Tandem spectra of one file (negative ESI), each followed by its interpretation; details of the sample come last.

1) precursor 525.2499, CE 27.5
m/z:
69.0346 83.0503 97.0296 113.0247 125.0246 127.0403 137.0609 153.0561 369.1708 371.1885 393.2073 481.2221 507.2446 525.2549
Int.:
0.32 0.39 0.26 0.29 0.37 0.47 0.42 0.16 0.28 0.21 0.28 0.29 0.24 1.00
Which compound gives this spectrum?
Precursor loses C5H8O4 to 393.2073. By mass alone: 153.0561 C8H9O3-, 127.0403 C6H7O3-, 125.0246 C6H5O3-, 113.0247 C5H5O3-, 97.0296 C5H5O2-, 83.0503 C5H7O-, 69.0346 C4H5O-. Possible markers: 113.0247 (hexuronic acid or hexose fragment).

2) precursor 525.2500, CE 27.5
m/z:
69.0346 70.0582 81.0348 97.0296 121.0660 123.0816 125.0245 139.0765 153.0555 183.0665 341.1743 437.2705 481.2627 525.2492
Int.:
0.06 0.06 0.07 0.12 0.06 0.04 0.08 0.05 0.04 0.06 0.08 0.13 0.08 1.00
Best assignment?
Best ion formula, uncertain: C30H37O8-. Estimated probability 0.60.
Fragment ions: 525.2492 precursor; 437.2705 C28H37O4-; 183.0665 C9H11O4-; 153.0555 C8H9O3-; 139.0765 C8H11O2-; 125.0245 C6H5O3-; 123.0816 C8H11O-; 121.0660 C8H9O-; 97.0296 C5H5O2-; 81.0348 C5H5O-; 69.0346 C4H5O-

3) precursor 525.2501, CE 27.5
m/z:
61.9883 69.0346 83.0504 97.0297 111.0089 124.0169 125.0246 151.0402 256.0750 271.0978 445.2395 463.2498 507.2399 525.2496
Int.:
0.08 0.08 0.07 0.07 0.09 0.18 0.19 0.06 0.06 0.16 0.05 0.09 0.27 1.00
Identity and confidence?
Best ion formula, uncertain: C30H37O8-. Estimated probability 0.81.
Fragment ions: 525.2496 precursor; 507.2399 C30H35O7-; 463.2498 C29H35O5-; 445.2395 C29H33O4-; 271.0978 C16H15O4-; 256.0750 C15H12O4-•; 151.0402 C8H7O3-; 125.0246 C6H5O3-; 124.0169 C6H4O3-•; 111.0089 C5H3O3-; 97.0297 C5H5O2-; 83.0504 C5H7O-; 69.0346 C4H5O-

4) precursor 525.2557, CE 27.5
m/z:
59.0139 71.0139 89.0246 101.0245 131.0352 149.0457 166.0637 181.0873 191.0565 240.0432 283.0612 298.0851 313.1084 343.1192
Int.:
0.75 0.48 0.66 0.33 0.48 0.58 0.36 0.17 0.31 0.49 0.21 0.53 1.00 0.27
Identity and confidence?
Best ion formula, uncertain: C23H41O13-. Estimated probability 0.80.
Fragment ions: 283.0612 C16H11O5-; 240.0432 C14H8O4-•; 191.0565 C7H11O6-; 181.0873 C10H13O3-; 166.0637 C9H10O3-•; 149.0457 C5H9O5-; 131.0352 C5H7O4-; 101.0245 C4H5O3-; 89.0246 C3H5O3-; 71.0139 C3H3O2-; 59.0139 C2H3O2-

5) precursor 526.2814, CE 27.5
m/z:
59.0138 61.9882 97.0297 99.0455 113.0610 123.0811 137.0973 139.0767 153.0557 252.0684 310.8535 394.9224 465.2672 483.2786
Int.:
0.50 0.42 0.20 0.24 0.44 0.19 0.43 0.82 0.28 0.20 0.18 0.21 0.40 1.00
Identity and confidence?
Best ion formula, uncertain: C30H40NO7-. Estimated probability 0.63.
Fragment ions: 153.0557 C8H9O3-; 139.0767 C8H11O2-; 137.0973 C9H13O-; 123.0811 C8H11O-; 113.0610 C6H9O2-; 99.0455 C5H7O2-; 97.0297 C5H5O2-; 59.0138 C2H3O2-

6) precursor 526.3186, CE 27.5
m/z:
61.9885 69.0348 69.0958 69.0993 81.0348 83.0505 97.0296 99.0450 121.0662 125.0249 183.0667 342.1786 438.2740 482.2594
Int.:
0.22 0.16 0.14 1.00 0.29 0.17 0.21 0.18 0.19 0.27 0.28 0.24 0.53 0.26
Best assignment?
By mass alone: 125.0249 C6H5O3-, 121.0662 C8H9O-, 99.0450 C5H7O2-, 97.0296 C5H5O2-, 83.0505 C5H7O-, 81.0348 C5H5O-, 69.0348 C4H5O-.

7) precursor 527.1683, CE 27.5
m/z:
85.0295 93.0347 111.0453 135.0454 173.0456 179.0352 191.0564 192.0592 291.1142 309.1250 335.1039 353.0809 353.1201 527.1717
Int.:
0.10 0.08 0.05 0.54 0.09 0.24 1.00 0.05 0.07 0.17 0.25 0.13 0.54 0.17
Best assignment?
By mass alone: 111.0453 C6H7O2-, 93.0347 C6H5O-, 85.0295 C4H5O2-.

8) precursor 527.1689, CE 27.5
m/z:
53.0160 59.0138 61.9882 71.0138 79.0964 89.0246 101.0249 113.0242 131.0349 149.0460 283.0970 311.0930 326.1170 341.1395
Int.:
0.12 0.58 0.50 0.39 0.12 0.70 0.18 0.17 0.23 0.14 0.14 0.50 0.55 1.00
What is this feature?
Best ion formula, uncertain: C25H32ClO10-. Estimated probability 0.85.
Fragment ions: 341.1395 C20H21O5-; 326.1170 C19H18O5-•; 149.0460 C5H9O5-; 131.0349 C5H7O4-; 113.0242 C5H5O3-; 101.0249 C4H5O3-; 89.0246 C3H5O3-; 71.0138 C3H3O2-; 59.0138 C2H3O2-

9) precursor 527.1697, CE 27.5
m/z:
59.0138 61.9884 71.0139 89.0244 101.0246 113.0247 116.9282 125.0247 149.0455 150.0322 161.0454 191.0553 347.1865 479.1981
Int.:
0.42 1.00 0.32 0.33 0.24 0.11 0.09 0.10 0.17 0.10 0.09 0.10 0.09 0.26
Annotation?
By mass alone: 149.0455 C5H9O5-, 125.0247 C6H5O3-, 113.0247 C5H5O3-, 101.0246 C4H5O3-, 89.0244 C3H5O3-, 71.0139 C3H3O2-, 59.0138 C2H3O2-. Possible markers: 89.0244 (lactate).

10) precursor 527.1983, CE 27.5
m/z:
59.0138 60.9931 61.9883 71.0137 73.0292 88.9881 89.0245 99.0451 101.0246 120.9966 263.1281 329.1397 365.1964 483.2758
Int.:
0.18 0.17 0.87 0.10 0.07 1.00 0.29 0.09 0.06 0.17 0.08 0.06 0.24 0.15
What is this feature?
By mass alone: 101.0246 C4H5O3-, 99.0451 C5H7O2-, 89.0245 C3H5O3-, 73.0292 C3H5O2-, 71.0137 C3H3O2-, 59.0138 C2H3O2-. Possible markers: 89.0245 (lactate).

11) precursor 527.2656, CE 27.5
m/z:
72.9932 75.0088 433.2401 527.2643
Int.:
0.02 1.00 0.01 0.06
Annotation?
C30H39O8-; most likely C30H40O8 as [M-H]-. No structure assigned. Estimated probability 0.79.
Fragment ions: 527.2643 precursor; 75.0088 C2H3O3-

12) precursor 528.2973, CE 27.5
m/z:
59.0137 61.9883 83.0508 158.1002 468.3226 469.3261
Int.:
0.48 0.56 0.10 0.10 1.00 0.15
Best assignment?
By mass alone: 83.0508 C5H7O-, 59.0137 C2H3O2-.

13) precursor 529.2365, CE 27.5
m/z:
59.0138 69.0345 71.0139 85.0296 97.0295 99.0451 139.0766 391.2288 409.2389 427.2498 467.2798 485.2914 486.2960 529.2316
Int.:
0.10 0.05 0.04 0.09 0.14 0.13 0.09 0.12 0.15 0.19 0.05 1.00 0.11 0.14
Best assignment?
By mass alone: 99.0451 C5H7O2-, 97.0295 C5H5O2-, 85.0296 C4H5O2-, 69.0345 C4H5O-, 59.0138 C2H3O2-.

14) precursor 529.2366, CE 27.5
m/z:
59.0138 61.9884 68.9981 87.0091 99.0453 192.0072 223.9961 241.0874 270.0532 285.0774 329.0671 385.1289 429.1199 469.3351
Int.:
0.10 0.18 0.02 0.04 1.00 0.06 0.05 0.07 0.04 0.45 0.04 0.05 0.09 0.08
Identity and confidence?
By mass alone: 99.0453 C5H7O2-, 59.0138 C2H3O2-.

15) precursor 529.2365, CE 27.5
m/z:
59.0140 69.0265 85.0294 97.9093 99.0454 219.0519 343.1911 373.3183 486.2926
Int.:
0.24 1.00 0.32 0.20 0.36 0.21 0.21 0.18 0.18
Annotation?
By mass alone: 99.0454 C5H7O2-, 85.0294 C4H5O2-, 59.0140 C2H3O2-.

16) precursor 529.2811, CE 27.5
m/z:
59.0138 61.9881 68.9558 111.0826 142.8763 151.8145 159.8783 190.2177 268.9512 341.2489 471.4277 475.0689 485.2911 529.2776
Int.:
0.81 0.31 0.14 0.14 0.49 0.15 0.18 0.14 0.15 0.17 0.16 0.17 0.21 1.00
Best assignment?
Precursor loses CO2 to 485.2911. By mass alone: 59.0138 C2H3O2-.

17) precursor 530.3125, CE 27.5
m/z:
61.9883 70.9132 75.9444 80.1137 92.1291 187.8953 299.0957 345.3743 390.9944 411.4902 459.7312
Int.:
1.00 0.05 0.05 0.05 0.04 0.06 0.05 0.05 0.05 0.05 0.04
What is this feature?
Candidate ion formulas, none certain: C30H44NO7- (31% of fragment height).

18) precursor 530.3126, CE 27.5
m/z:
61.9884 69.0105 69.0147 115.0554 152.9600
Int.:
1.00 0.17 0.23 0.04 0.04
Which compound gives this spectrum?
Best ion formula, uncertain: C30H44NO7-. Estimated probability 0.51.
Fragment ions: 115.0554 C9H7-

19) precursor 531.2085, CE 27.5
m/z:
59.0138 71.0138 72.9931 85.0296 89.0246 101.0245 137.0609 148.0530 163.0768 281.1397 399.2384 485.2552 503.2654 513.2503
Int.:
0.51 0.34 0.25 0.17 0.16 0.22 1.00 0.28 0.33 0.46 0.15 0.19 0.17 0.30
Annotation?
Best ion formula, uncertain: C24H35O13-. Estimated probability 0.65.
Fragment ions: 399.2384 C21H35O7-; 281.1397 C15H21O5-; 163.0768 C10H11O2-; 148.0530 C9H8O2-•; 137.0609 C8H9O2-; 101.0245 C4H5O3-; 89.0246 C3H5O3-; 85.0296 C4H5O2-; 72.9931 C2HO3-; 71.0138 C3H3O2-; 59.0138 C2H3O2-

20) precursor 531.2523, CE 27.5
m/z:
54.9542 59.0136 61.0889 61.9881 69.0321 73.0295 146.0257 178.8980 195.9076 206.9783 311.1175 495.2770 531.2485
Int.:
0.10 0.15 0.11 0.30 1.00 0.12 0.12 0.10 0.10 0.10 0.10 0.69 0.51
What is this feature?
Precursor loses HCl to 495.2770. By mass alone: 73.0295 C3H5O2-, 59.0136 C2H3O2-.

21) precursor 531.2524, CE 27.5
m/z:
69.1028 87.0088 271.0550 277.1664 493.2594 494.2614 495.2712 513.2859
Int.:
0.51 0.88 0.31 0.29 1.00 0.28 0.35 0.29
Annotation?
Best ion formula, uncertain: C30H40ClO6-.

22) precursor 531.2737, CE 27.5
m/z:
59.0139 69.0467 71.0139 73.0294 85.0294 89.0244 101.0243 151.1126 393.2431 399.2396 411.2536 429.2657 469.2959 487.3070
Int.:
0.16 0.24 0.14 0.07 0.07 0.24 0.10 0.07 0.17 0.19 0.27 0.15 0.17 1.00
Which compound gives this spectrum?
By mass alone: 151.1126 C10H15O-, 101.0243 C4H5O3-, 89.0244 C3H5O3-, 85.0294 C4H5O2-, 73.0294 C3H5O2-, 71.0139 C3H3O2-, 59.0139 C2H3O2-. Possible markers: 89.0244 (lactate).

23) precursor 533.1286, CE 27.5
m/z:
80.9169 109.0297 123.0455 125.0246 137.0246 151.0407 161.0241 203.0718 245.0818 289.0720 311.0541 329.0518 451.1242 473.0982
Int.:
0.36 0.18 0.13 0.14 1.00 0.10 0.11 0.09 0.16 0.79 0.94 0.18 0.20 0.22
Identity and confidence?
By mass alone: 125.0246 C6H5O3-, 123.0455 C7H7O2-, 109.0297 C6H5O2-.

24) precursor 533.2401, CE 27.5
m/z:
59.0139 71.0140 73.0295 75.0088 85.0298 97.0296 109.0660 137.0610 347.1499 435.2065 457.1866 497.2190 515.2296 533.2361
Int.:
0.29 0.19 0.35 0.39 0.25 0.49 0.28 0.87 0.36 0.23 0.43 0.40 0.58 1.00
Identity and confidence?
Precursor loses H2O to 515.2296, 2 H2O to 497.2190. Candidate ion formulas, none certain: C28H37O10- (88% of fragment height); C29H33N4O6- (86% of fragment height). Top candidate: [M-H]- of C28H38O10. If C28H37O10-: main product ions: 515.2296 C28H35O9-, 497.2190 C28H33O8-, 457.1866 C25H29O8-, 347.1499 C19H23O6-, 137.0610 C8H9O2-, 109.0660 C7H9O-, 97.0296 C5H5O2-, 85.0298 C4H5O2-, 75.0088 C2H3O3-, 73.0295 C3H5O2-, 71.0140 C3H3O2-, 59.0139 C2H3O2-.

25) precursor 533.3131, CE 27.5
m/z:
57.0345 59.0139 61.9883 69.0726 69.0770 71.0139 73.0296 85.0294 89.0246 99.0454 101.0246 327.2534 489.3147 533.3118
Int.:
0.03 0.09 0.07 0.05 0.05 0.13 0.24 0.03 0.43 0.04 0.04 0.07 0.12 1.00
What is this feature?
By mass alone: 101.0246 C4H5O3-, 99.0454 C5H7O2-, 89.0246 C3H5O3-, 85.0294 C4H5O2-, 73.0296 C3H5O2-, 71.0139 C3H3O2-, 59.0139 C2H3O2-, 57.0345 C3H5O-. Possible markers: 89.0246 (lactate). Candidate ion formulas, none certain: C31H41N4O4- (88% of fragment height).

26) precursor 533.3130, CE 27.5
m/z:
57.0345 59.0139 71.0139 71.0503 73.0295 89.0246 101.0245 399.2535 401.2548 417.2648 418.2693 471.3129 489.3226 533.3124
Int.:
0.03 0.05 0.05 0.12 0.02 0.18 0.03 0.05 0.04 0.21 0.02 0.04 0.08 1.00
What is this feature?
Best ion formula, uncertain: C30H45O8-. Estimated probability 0.60.
Fragment ions: 533.3124 precursor; 489.3226 C29H45O6-; 471.3129 C29H43O5-; 417.2648 C25H37O5-; 401.2548 C21H37O7-; 399.2535 C25H35O4-; 101.0245 C4H5O3-; 89.0246 C3H5O3-; 73.0295 C3H5O2-; 71.0503 C4H7O-; 71.0139 C3H3O2-; 59.0139 C2H3O2-; 57.0345 C3H5O-

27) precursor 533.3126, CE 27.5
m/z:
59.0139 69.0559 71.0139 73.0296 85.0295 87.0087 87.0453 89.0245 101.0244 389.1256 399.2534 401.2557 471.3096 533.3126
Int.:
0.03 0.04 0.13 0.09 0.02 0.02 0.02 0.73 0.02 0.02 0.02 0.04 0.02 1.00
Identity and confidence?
By mass alone: 89.0245 C3H5O3-, 73.0296 C3H5O2-, 71.0139 C3H3O2-. Possible markers: 89.0245 (lactate).

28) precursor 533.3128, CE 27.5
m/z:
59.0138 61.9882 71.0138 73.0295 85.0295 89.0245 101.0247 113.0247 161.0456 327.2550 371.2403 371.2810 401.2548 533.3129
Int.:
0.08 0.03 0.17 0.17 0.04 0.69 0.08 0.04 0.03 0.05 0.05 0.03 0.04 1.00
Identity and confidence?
Candidate ion formulas, none certain: C30H45O8- (89% of fragment height). Top candidate: [M-H]- of C30H46O8. If C30H45O8-: fragments: 401.2548 C21H37O7-, 327.2550 C19H35O4-, 161.0456 C6H9O5-, 113.0247 C5H5O3-, 101.0247 C4H5O3-, 89.0245 C3H5O3-, 85.0295 C4H5O2-, 73.0295 C3H5O2-, 71.0138 C3H3O2-, 59.0138 C2H3O2-.

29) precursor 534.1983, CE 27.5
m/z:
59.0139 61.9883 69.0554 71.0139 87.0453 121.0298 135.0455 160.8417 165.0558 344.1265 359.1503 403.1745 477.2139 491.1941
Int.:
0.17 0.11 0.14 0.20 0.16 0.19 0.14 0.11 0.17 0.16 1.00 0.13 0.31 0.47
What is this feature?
Best ion formula, uncertain: C26H32NO11-. Estimated probability 0.81.
Fragment ions: 491.1941 C25H31O10-; 359.1503 C20H23O6-; 344.1265 C19H20O6-•; 165.0558 C9H9O3-; 135.0455 C8H7O2-; 121.0298 C7H5O2-; 87.0453 C4H7O2-; 71.0139 C3H3O2-; 59.0139 C2H3O2-

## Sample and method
Study organism: Schisandra chinensis
Acquired on: Q Exactive
Dataset: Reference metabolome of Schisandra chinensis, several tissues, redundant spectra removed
